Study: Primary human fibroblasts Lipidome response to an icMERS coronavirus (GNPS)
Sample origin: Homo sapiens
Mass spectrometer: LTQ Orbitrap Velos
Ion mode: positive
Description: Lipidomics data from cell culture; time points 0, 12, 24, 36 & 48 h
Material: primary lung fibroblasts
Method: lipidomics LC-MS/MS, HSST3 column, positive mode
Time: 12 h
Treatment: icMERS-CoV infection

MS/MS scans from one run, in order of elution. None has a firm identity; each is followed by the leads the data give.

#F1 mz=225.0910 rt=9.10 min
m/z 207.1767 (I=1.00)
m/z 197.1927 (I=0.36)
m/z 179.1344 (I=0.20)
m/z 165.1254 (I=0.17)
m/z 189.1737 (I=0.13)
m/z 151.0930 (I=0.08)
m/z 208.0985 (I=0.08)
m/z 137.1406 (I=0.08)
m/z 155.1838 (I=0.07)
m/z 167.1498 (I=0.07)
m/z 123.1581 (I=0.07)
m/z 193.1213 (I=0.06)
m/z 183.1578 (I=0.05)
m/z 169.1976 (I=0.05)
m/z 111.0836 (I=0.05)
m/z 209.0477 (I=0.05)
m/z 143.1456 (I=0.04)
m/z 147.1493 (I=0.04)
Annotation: Ion formula C15H13O2+; adduct and structure open. This scan alone may not settle the call. Much of the strong signal is not assigned to this ion.

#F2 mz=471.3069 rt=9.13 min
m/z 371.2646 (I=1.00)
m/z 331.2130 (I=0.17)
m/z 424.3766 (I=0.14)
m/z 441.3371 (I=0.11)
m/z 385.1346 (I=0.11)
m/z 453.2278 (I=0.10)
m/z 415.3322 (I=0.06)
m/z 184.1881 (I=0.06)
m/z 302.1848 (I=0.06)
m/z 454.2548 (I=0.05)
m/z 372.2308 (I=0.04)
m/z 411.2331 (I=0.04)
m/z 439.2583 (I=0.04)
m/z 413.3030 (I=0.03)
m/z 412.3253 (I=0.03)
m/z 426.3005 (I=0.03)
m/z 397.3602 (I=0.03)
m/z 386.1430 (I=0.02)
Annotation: Ion formula probably C24H43N2O7+. This scan alone may not settle the call. (p = 0.75).
Annotated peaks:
  331.2130 C17H31O6+

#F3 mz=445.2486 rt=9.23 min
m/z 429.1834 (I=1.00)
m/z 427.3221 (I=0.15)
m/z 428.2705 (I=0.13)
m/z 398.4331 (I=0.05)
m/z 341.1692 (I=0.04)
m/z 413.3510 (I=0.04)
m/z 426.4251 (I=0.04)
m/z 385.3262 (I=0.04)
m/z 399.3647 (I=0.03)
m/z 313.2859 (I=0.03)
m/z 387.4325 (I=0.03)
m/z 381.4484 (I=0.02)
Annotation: Reads as siloxane background ion. This scan alone may not settle the call. (p = 0.93)

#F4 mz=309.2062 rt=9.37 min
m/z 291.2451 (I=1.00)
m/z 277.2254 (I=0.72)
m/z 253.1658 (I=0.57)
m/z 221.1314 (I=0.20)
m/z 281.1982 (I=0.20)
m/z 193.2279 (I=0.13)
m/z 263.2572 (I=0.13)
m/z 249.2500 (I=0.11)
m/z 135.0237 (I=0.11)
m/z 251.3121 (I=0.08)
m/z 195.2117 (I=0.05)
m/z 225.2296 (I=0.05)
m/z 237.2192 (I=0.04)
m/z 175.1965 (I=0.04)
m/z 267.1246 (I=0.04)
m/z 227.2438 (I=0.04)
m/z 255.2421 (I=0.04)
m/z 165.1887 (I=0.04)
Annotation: Ion formula probably C18H29O4+. This scan alone may not settle the call. Much of the strong signal is not assigned to this ion.

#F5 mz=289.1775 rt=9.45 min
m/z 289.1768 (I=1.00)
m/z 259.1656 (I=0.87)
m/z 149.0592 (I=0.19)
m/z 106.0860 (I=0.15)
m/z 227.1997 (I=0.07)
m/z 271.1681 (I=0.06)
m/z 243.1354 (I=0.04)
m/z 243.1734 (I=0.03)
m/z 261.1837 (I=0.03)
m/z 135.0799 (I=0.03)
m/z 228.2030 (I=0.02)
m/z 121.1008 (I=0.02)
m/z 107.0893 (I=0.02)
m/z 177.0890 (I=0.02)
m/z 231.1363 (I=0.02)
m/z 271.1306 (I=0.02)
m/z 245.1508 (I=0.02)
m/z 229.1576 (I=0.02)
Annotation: Ion formula probably C18H25O3+. This spectrum alone may not be enough to confirm it.

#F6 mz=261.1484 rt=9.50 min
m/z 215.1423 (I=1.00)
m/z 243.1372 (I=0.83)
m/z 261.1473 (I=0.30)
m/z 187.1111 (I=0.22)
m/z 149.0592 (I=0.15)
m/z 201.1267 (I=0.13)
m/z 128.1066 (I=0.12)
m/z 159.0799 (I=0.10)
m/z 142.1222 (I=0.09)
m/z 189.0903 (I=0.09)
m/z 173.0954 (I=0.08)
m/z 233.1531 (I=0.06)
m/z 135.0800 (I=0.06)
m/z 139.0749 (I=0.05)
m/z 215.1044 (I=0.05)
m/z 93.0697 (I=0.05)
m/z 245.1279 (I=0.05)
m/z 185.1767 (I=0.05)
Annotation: Probably not a sample metabolite as such: calcium adduct ion, CaC13H23N3+. (p = 0.59)

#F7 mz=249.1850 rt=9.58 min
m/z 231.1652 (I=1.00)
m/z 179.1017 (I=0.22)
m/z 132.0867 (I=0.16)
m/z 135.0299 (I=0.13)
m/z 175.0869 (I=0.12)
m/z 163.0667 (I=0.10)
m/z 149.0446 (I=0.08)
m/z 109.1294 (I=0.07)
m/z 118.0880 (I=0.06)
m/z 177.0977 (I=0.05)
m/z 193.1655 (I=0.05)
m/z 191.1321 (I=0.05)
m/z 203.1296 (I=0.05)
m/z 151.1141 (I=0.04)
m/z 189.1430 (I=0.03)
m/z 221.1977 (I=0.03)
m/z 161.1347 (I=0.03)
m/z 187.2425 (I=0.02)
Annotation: Ion formula C16H25O2+; adduct and structure open. This scan alone may not settle the call. Much of the strong signal is not assigned to this ion.

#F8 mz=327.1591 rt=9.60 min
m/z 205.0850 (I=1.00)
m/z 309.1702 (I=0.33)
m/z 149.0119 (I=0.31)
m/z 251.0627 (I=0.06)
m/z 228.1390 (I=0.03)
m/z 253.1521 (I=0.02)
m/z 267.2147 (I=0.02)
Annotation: Ion formula probably C20H23O4+. This scan alone may not settle the call. (p = 0.68).
Annotated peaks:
  205.0850 C12H13O3+

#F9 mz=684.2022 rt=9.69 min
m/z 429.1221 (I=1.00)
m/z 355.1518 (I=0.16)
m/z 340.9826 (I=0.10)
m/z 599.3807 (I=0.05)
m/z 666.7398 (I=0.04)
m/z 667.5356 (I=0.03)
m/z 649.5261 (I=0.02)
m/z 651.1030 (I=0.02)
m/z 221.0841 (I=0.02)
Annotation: Reads as siloxane background ion. This scan alone may not settle the call. (p = 0.93)

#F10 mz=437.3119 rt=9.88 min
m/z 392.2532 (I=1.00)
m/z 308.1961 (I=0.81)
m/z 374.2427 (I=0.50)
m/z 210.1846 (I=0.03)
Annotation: Ion formula probably C23H41N4O4+. (p = 0.54).
Annotated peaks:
  308.1961 C16H26N3O3+
  374.2427 C21H32N3O3+ loss of C2H9NO
  392.2532 C21H34N3O4+ loss of C2H7N

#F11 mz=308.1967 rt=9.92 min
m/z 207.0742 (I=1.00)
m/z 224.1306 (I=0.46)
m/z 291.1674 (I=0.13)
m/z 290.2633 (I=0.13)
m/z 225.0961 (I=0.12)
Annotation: Ion formula C16H26N3O3+; adduct and structure open. This scan alone may not settle the call. Much of the strong signal is not assigned to this ion.

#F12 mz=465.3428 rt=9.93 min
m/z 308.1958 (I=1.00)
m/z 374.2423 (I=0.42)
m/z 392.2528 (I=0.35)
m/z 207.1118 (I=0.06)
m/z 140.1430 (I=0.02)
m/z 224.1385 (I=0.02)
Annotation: Tentative formulas, best first: C25H45N4O4+ 0.27. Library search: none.

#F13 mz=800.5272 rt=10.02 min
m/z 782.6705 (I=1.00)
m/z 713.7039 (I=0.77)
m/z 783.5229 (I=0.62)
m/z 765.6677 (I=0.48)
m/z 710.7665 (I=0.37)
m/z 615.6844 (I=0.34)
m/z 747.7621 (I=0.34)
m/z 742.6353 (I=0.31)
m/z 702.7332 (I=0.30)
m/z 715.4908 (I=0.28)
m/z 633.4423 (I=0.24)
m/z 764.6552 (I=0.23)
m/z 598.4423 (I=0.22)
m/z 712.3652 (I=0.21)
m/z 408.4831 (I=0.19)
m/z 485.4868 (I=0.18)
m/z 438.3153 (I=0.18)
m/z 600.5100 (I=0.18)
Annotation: Ion formula probably C42H70N7O8+. Another ion of the same compound would help confirm this. Much of the strong signal is not assigned to this ion.

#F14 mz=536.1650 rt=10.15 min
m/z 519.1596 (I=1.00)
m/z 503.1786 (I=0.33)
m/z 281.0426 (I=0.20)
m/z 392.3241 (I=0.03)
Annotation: Reads as siloxane background ion. This scan alone may not settle the call. (p = 0.93)

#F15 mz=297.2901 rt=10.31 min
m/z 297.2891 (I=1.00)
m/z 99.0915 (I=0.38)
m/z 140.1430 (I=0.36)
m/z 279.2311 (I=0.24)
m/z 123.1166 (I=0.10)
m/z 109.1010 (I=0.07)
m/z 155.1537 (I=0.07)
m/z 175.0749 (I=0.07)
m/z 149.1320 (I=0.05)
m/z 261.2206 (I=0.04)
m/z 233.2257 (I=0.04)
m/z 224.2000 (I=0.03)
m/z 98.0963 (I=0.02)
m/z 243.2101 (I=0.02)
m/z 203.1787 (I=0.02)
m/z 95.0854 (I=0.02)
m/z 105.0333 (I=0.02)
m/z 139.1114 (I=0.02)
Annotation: Ion C18H37N2O+, likely [M+H]+ of C18H36N2O; structure open. (p = 0.83).
Annotated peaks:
  95.0854 C7H11+
  98.0963 C6H12N+
  99.0915 C5H11N2+
  109.1010 C8H13+
  123.1166 C9H15+
  139.1114 C9H15O+
  140.1430 C9H18N+
  149.1320 C11H17+
  155.1537 C9H19N2+
  224.2000 C14H26NO+ loss of C4H11N
  233.2257 C17H29+ loss of CH8N2O
  297.2891 C18H37N2O+ precursor
Ranked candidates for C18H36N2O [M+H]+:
  N-(2,2,6,6-tetramethylpiperidin-4-yl)nonanamide, CCCCCCCCC(=O)NC1CC(C)(C)NC(C)(C)C1 0.16
  CC1(C)CC(OC2CC(C)(C)NC(C)(C)C2)CC(C)(C)N1 0.14
  CC1(C)CCCC(C)(C)N1N1C(C)(C)CC(O)CC1(C)C 0.10
  something else 0.60

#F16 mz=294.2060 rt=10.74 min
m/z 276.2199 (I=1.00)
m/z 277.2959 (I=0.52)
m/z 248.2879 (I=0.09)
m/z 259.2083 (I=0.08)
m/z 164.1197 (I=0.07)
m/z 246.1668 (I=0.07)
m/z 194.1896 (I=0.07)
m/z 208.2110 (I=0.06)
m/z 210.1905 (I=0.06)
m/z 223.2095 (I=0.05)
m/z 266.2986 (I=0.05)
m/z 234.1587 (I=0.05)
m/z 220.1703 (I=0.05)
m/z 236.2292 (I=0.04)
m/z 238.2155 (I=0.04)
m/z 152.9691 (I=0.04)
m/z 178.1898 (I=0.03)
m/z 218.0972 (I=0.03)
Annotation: Ion formula probably C17H28NO3+. Much of the strong signal is not assigned to this ion.

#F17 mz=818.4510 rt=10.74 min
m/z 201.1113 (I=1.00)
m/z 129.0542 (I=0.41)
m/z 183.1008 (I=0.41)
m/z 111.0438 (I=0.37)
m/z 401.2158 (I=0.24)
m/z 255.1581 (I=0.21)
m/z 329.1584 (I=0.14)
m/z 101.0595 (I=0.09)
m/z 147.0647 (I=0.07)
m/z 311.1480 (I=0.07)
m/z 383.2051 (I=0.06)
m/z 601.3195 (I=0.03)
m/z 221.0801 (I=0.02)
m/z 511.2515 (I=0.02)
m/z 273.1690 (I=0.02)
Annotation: Tentatively O=C1CCCCC(=O)OCCCCOC(=O)CCCCC(=O)OCCCCOC(=O)CCCCC(=O)OCCCCOC(=O)CCCCC(=O)OCCCCO1 (C40H64O16, [M+NH4]+). (p = 0.61).
Annotated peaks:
  101.0595 C5H9O2+
  111.0438 C6H7O2+
  129.0542 C6H9O3+
  147.0647 C6H11O4+
  183.1008 C10H15O3+
  201.1113 C10H17O4+
  255.1581 C14H23O4+
  311.1480 C16H23O6+
  329.1584 C16H25O7+
  383.2051 C20H31O7+
  401.2158 C20H33O8+
Ranked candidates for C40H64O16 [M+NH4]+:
  O=C1CCCCC(=O)OCCCCOC(=O)CCCCC(=O)OCCCCOC(=O)CCCCC(=O)OCCCCOC(=O)CCCCC(=O)OCCCCO1 0.61
  something else 0.39

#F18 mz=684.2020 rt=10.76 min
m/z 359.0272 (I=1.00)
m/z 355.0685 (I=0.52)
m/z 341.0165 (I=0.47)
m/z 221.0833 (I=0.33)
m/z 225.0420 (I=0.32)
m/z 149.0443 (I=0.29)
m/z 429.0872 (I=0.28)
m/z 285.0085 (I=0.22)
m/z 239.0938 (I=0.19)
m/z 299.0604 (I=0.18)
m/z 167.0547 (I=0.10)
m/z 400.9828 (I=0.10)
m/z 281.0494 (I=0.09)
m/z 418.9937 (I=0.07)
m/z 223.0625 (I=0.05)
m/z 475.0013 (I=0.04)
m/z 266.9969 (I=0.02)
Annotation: Reads as siloxane background ion. (p = 0.95)

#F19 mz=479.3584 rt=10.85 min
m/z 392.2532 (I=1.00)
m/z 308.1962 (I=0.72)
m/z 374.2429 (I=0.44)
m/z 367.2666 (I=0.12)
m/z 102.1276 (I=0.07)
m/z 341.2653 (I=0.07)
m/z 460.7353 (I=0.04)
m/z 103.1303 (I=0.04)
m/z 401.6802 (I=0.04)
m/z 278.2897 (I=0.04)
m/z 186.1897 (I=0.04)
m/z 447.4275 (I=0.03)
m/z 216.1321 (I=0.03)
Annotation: By mass alone: 102.1276 C6H16N+. Tentative formulas, best first: C26H47N4O4+ 0.10. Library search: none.

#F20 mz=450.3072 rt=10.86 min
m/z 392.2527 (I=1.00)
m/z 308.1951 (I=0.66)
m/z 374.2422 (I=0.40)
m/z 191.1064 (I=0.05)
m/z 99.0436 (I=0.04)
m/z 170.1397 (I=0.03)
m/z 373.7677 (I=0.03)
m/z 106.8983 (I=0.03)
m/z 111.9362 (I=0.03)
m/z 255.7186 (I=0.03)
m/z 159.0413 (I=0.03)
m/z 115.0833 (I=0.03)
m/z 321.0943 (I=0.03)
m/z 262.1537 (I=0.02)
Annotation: No confident formula. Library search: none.

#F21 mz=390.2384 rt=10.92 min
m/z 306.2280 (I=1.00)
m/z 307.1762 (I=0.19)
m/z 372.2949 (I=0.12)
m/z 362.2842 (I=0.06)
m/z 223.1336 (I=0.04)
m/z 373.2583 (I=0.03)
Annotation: Tentative formulas, best first: C21H32N3O4+ 0.10. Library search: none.

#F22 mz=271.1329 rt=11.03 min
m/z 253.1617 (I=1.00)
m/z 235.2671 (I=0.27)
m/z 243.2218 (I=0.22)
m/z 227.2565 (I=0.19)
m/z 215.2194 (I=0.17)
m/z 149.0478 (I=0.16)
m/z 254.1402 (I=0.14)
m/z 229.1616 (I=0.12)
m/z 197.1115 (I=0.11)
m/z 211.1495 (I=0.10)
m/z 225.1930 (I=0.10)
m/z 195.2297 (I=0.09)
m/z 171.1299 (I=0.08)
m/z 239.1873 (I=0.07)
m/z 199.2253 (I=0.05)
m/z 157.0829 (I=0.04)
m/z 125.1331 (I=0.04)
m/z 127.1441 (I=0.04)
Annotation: Ion formula C17H19O3+; adduct and structure open. This scan alone may not settle the call. Much of the strong signal is not assigned to this ion.

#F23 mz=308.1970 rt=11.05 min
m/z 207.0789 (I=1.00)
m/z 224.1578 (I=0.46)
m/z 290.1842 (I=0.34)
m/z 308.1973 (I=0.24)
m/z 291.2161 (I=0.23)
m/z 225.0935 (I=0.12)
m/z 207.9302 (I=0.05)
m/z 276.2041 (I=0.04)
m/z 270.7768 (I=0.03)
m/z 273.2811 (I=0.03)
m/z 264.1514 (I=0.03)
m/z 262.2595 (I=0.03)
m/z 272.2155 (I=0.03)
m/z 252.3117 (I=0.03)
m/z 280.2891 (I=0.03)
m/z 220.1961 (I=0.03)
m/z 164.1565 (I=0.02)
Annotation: Ion formula probably C16H26N3O3+. Much of the strong signal is not assigned to this ion.

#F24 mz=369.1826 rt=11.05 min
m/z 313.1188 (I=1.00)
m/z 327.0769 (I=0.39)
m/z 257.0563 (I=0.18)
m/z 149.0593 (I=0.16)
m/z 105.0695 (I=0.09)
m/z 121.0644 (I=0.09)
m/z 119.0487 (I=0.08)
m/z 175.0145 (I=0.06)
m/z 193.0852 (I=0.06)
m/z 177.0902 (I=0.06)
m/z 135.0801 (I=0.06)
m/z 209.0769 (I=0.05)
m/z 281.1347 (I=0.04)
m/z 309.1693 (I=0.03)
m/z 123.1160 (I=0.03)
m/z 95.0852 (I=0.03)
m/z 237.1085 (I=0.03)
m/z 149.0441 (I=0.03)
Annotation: Ion formula probably C21H25N2O4+. This scan alone may not settle the call. (p = 0.62).
Annotated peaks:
  105.0695 C8H9+
  119.0487 C8H7O+
  121.0644 C8H9O+
  135.0801 C9H11O+
  149.0593 C9H9O2+
  177.0902 C11H13O2+
  193.0852 C11H13O3+
  257.0563 C13H9N2O4+
  313.1188 C17H17N2O4+ loss of C4H8

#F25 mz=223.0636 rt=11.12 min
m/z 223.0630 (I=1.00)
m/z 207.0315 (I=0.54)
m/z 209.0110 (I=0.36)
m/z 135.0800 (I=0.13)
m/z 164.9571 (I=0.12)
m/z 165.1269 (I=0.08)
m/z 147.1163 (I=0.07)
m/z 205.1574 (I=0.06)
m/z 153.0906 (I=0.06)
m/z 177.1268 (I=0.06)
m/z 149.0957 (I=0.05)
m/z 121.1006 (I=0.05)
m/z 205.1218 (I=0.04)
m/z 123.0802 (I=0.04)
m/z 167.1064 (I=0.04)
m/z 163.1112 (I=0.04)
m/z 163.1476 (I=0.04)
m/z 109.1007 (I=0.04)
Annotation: No confident formula. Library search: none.
